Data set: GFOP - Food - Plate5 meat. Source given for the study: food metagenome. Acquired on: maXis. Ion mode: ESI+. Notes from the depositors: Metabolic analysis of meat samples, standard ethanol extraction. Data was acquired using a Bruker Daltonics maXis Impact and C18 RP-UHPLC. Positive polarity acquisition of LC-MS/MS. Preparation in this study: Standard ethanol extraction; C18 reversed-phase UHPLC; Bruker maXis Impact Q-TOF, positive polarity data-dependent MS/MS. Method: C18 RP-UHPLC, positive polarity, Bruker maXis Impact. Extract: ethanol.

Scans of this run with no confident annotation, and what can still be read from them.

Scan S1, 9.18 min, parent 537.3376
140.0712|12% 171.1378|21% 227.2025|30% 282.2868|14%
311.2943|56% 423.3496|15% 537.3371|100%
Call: Formula candidates: C29H49N2O5S+ 0.14. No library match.

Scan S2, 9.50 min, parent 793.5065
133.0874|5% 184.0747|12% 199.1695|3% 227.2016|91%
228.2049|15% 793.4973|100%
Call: Best ion formula, uncertain: C42H75NaO10P+. Another ion of the same compound would help confirm this.
Assigned peaks: 793.4973 = precursor; 227.2016 = C14H27O2+

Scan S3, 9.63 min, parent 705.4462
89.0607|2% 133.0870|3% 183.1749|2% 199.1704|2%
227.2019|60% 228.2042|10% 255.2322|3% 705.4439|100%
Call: Formula candidates: C36H65O13+ 0.17. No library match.

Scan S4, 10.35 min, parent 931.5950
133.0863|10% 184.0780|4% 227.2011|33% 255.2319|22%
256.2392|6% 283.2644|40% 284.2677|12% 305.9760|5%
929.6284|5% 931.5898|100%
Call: No confident formula. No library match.

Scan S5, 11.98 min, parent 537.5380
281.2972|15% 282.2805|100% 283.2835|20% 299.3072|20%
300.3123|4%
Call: Tentatively N-[2-(hexadecanoylamino)ethyl]hexadecanamide, CCCCCCCCCCCCCCCC(=O)NCCNC(=O)CCCCCCCCCCCCCCC or a related isomer (C34H68N2O2, [M+H]+). Class: Fatty Acyls.
Candidates for C34H68N2O2 [M+H]+, with the chance of each: N-[2-(hexadecanoylamino)ethyl]hexadecanamide, CCCCCCCCCCCCCCCC(=O)NCCNC(=O)CCCCCCCCCCCCCCC 0.68; not listed 0.32
Assigned peaks: 299.3072 = C18H39N2O+; 282.2805 = C18H36NO+; 281.2972 = C18H37N2+

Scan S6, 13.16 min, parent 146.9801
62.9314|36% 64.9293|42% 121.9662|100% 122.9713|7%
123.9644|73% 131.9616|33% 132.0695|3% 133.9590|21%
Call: Reads as inorganic or metal-containing ion.

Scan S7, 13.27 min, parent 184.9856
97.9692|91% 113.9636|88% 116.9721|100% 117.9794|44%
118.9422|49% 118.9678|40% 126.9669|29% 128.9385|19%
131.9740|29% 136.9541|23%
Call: Reads as inorganic or metal-containing ion.

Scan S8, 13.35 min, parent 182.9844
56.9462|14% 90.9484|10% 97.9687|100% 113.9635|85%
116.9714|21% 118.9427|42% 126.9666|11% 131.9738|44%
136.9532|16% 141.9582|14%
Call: Reads as inorganic or metal-containing ion.
